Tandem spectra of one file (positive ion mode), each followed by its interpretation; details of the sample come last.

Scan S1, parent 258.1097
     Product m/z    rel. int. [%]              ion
         98.9898                9
        104.1082               57 C5H14NO+ (C3H7O5P lost)
        105.1096               14
        125.0012               44 C2H6O4P+ (C6H15NO2 lost)
        143.0106                7 C2H8O5P+ (C6H13NO lost)
        184.0166                6
        184.0734              100 C5H15NO4P+ (C3H6O2 lost)
        185.0758                7
        256.2061               10
        256.2605               92
What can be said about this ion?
The ion is C8H21NO6P+. A better scan would help confirm this. Estimated probability 0.94. RT = 0.3 min

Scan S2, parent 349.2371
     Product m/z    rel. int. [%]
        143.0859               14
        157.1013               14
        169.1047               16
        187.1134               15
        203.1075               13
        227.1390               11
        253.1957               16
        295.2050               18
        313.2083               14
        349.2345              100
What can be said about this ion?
Best ion formula, uncertain: C21H33O4+. RT = 3.6 min

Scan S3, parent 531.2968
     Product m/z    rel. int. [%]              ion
        211.1376               22
        211.1500               26       C13H23S+
        213.1637               39        C16H21+
        251.1765               30
        253.1951               44        C19H25+
        379.2957               97
        395.2756               27 C23H39O5+ (C4H8O3S lost)
        397.3091              100 C24H45O2S+ (C3H2O6 lost)
        415.3152               48
        477.2483               29 C23H41O8S+ (C4H6 lost)
What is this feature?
Best ion formula, uncertain: C27H47O8S+. Likely class: Steroids and steroid derivatives. Estimated probability 0.89. RT = 4.1 min

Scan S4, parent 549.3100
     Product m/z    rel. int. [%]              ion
        251.1799               29
        253.1949               65        C19H25+
        255.2086               25        C19H27+
        281.2247               41        C21H29+
        283.2449               50       C18H35S+
        325.2504               29
        379.2970               67
        397.3098              100 C24H45O2S+ (C3H4O7 lost)
        398.3123               49
        415.3198               54 C24H47O3S+ (C3H2O6 lost)
Best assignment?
Likely formula C27H48O9S ([M+H]+, ion C27H49O9S+). Likely class: Steroids and steroid derivatives. A better scan would help confirm this. Estimated probability 0.70. RT = 4.2 min.
Ranked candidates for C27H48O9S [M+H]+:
- 0.08 CC(CC(O)CC(C)(O)COS(=O)(=O)O)C1CCC2C3C(O)CC4CC(O)CCC4(C)C3CC(O)C12C (in silico)
- 0.03 5beta-scymnol sulfate, CC(CCC(O)C(CO)COS(=O)(=O)O)C1CCC2C3C(O)CC4CC(O)CCC4(C)C3CC(O)C12C
- 0.89 something else

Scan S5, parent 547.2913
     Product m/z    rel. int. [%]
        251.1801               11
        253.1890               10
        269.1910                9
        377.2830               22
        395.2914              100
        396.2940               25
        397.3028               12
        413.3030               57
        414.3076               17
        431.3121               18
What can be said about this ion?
The ion is C27H47O9S+. A better scan would help confirm this. Much of the strong signal is not assigned to this ion. RT = 4.3 min

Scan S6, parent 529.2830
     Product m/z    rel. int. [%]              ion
        211.1494               32
        251.1817               37       C16H27S+
        253.1971              100
        271.2053               32       C19H27O+
        377.2838               39 C24H41OS+ (C3H4O7 lost)
        379.2991               46 C24H43OS+ (C3H2O7 lost)
        395.2911               48
        397.3045               57
        413.3044               49 C24H45O3S+ (C3O5 lost)
        415.3210               44
Best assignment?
The ion is C27H45O8S+. Likely class: Steroids and steroid derivatives. A better scan would help confirm this. Estimated probability 0.94. RT = 4.3 min

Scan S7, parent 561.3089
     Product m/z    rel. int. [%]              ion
        213.1626               22        C16H21+
        251.1800               39
        253.1931               81        C19H25+
        255.2109              100        C19H27+
        271.2064               48
        281.2223               33
        373.2869               25
        391.2945               43
        409.3085               64
        427.3197               77 C25H47O3S+ (C3H2O6 lost)
What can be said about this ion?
Likely formula C28H48O9S ([M+H]+, ion C28H49O9S+). Likely class: Steroids and steroid derivatives. Estimated probability 0.80. RT = 4.4 min

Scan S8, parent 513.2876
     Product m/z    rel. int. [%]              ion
        197.1325               27        C15H17+
        253.1948               72        C19H25+
        254.2003               28
        255.2111               45        C19H27+
        379.2946               47
        397.3080              100
        398.3104               29
        399.3227               26
        415.3190               79 C27H43O3+ (H2O4S lost)
        416.3222               26
Annotation?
Best ion formula, uncertain: C27H45O7S+. Likely class: Steroids and steroid derivatives. Estimated probability 0.69. RT = 4.5 min

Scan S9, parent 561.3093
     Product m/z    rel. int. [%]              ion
        253.1934               76        C19H25+
        254.1976               25
        255.2109              100        C19H27+
        271.2051               27       C19H27O+
        409.3073               33
        411.3233               41
        427.3201               84 C25H47O3S+ (C3H2O6 lost)
        428.3195               27
        429.3346               26
        445.3295               32 C25H49O4S+ (C3O5 lost)
What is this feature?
Likely formula C28H48O9S ([M+H]+, ion C28H49O9S+). Likely class: Steroids and steroid derivatives. Estimated probability 0.80. RT = 4.5 min

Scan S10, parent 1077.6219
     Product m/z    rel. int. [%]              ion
        399.3249               31
        417.3363               23
        479.2812               75
        480.2815               18
        497.2923              100
        498.2956               30
        515.3027               44
        533.3142               39
        555.2945               45
       1007.6510               19 C51H95N2O15S+ (C3H2S lost)
Which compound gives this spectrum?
Best ion formula, uncertain: C54H97N2O15S2+. This ion alone may not settle the call. Estimated probability 0.67. RT = 4.6 min

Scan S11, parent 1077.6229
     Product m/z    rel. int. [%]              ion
        399.3265               23
        417.3359               27
        457.3313               20
        479.2797               59
        497.2914              100
        498.2929               26
        515.3016               41
        533.3160               45
        555.2965               49
       1007.6495               26 C51H95N2O15S+ (C3H2S lost)
What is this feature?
Best ion formula, uncertain: C54H97N2O15S2+. This ion alone may not settle the call. Estimated probability 0.65. RT = 4.7 min

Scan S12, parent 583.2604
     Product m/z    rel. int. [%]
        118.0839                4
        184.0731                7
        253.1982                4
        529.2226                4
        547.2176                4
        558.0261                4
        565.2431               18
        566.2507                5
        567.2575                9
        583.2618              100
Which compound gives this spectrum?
Unknown. RT = 4.9 min

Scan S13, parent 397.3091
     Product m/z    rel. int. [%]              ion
        145.1006               41        C11H13+
        159.1180               62        C12H15+
        171.1157               43        C13H15+
        211.1490               57 C16H19+ (C11H22O2 lost)
        213.1644               41 C16H21+ (C11H20O2 lost)
        225.1598               44
        253.1937              100 C19H25+ (C8H16O2 lost)
        254.1985               44
        307.2411              100 C23H31+ (C4H10O2 lost)
        361.2848               42
Which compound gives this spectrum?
Best ion formula, uncertain: C27H41O2+. Estimated probability 0.53. RT = 5.0 min

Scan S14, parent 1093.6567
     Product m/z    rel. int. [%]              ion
        395.3299               20
        413.3398               79      C28H45O2+
        414.3437               24
        431.3505               43
        493.2963               96
        494.3008               32
        511.3076              100
        512.3110               31
        529.3177               27
        547.3284               23
What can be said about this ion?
Best ion formula, uncertain: C56H101O16S2+. This ion alone may not settle the call. Estimated probability 0.77. RT = 5.2 min

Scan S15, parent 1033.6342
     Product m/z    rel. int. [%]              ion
        383.3286                6       C27H43O+
        401.3390               17      C27H45O2+
        402.3431                5
        463.2858               94
        464.2896               29
        465.2879                8
        481.2961              100
        482.3000               29
        483.2975                8
        517.3171                6
What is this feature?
Best ion formula, uncertain: C54H97O14S2+. Likely class: Steroids and steroid derivatives. Estimated probability 0.83. RT = 5.3 min

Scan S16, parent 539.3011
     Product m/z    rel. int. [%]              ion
        441.3317               19 C27H46NaO3+ (H2O4S lost)
        442.3350                6
        459.3423              100 C27H48NaO4+ (SO3 lost)
        460.3460               29
        461.3478                5
        477.3567                3
What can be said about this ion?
Likely formula C27H48O7S ([M+Na]+, ion C27H48NaO7S+). Likely class: Steroids and steroid derivatives. Estimated probability 0.87. RT = 5.3 min

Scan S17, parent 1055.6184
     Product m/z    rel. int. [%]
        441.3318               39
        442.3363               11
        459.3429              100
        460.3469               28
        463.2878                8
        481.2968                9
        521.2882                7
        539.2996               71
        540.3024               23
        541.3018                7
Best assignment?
Best ion formula, uncertain: C54H96NaO14S2+. Estimated probability 0.65. RT = 5.4 min

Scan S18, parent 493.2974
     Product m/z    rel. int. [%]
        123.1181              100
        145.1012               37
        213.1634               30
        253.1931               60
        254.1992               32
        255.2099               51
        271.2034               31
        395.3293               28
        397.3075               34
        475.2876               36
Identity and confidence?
Losses from the precursor: H2O to 475.2876. By mass alone: 145.1012 C11H13+, 123.1181 C9H15+. RT = 5.4 min

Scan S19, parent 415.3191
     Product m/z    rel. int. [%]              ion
        145.0999               60        C11H13+
        147.1181               65        C11H15+
        159.1187               62
        171.1203               54
        199.1503               50
        201.1621               47        C15H21+
        213.1637               44        C16H21+
        253.1925              100 C19H25+ (C8H18O3 lost)
        307.2437               70
        395.2990               48
Which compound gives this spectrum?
The ion is C27H43O3+. A better scan would help confirm this. Estimated probability 0.97. RT = 5.5 min

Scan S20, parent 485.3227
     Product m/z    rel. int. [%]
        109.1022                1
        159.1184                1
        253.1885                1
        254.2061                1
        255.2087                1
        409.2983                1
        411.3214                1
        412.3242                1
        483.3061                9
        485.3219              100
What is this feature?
Best ion formula, uncertain: C28H46NaO5+. RT = 5.9 min

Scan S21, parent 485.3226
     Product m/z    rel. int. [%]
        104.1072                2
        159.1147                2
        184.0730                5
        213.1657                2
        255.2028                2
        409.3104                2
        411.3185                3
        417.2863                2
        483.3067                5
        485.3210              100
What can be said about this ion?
By mass alone: 104.1072 C5H14NO+. Commonly read as 104.1072 (choline), though other structures fit. RT = 6.0 min

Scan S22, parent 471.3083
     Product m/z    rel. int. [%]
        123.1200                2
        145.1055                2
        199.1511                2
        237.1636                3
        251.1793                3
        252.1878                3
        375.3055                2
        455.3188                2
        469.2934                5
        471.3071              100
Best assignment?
No annotation. RT = 6.0 min

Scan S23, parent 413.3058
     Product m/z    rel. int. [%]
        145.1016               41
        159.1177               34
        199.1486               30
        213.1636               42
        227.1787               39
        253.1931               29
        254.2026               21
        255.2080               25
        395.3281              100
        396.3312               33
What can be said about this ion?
By mass alone: 145.1016 C11H13+. RT = 6.2 min

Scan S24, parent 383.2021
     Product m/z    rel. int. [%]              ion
        199.1458                2
        207.0643                6
        253.0697                2 C10H14NaO6+ (C8H18O lost)
        267.1181               13 C12H20NaO5+ (C6H12O2 lost)
        268.1192                2
        271.0785                3 C10H16NaO7+ (C8H16 lost)
        281.1347               13 C13H22NaO5+ (C5H10O2 lost)
        327.1394               25 C14H24NaO7+ (C4H8 lost)
        328.1479                4
        383.2011              100 C18H32NaO7+ (precursor)
Annotation?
[M+Na]+ of C18H32O7, probably Tributyl citrate, CCCCOC(=O)CC(O)(CC(=O)OCCCC)C(=O)OCCCC. Likely class: Carboxylic acids and derivatives. Estimated probability 0.82. RT = 6.4 min.
Ranked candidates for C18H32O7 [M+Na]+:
- 0.82 Tributyl citrate, CCCCOC(=O)CC(O)(CC(=O)OCCCC)C(=O)OCCCC
- 0.06 tris(2-methylpropyl) 2-hydroxypropane-1,2,3-tricarboxylate, CC(C)COC(=O)CC(O)(CC(=O)OCC(C)C)C(=O)OCC(C)C
- 0.12 something else

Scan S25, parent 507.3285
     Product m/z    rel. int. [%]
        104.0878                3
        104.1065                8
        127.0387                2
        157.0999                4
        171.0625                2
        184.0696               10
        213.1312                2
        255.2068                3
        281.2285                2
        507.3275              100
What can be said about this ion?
By mass alone: 104.1065 C5H14NO+. Commonly read as 104.1065 (choline), though other structures fit. RT = 6.5 min

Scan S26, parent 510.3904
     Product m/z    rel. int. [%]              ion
        104.1087               65
        105.1019                3
        105.1125                3
        125.0008               16       C2H6O4P+
        184.0738              100
        185.0773                6
        339.2868                5
        507.3219               11
        508.3287                6
        510.3871               21 C26H57NO6P+ (precursor)
Which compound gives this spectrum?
Likely formula C26H56NO6P ([M+H]+, ion C26H57NO6P+). Likely class: Glycerophospholipids. A better scan would help confirm this. Estimated probability 0.91. RT = 6.6 min

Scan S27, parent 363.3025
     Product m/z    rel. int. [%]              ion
        109.1015               20         C8H13+
        199.1504               28
        211.1486               17 C16H19+ (C11H20 lost)
        251.1784               50 C19H23+ (C8H16 lost)
        252.1846               15
        255.2089               22 C19H27+ (C8H12 lost)
        281.2253               62 C21H29+ (C6H10 lost)
        295.2413               45 C22H31+ (C5H8 lost)
        307.2414               19 C23H31+ (C4H8 lost)
        363.3024              100 C27H39+ (precursor)
What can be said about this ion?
Best ion formula, uncertain: C27H39+. Estimated probability 0.70. RT = 6.7 min

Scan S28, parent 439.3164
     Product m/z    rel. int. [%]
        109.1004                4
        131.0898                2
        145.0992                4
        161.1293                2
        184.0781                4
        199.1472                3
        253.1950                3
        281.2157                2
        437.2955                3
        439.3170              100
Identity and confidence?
The ion is C29H43O3+. A better scan would help confirm this. RT = 6.8 min

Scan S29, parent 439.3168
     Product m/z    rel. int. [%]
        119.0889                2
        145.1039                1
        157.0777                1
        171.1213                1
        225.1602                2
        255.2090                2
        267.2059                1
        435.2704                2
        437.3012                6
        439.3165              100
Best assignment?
Best ion formula, uncertain: C29H43O3+. A better scan would help confirm this. RT = 6.8 min

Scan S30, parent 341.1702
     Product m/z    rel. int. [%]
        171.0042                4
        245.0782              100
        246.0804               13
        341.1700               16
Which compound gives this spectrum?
[M+Na]+ of C19H26O4; a weak lead is CCCCOC(=O)c1ccccc1C(=O)OC1(C)CCCCC1 or something close to it. Estimated probability 0.50. RT = 6.9 min.
Ranked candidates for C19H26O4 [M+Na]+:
- 0.42 CCCCOC(=O)c1ccccc1C(=O)OC1(C)CCCCC1
- 0.11 CC(C)COC(=O)c1ccccc1C(=O)OC1(C)CCCCC1
- 0.07 CCCCOC(=O)c1ccccc1C(=O)OC(C)C1CCCC1
- 0.40 something else

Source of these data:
Source given for the study: animalia
MS platform: maXis
Preparation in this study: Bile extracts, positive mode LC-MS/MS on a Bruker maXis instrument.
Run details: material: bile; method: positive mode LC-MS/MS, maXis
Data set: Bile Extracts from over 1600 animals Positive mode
Tags: Bile Acids, Animals, Bile Salts
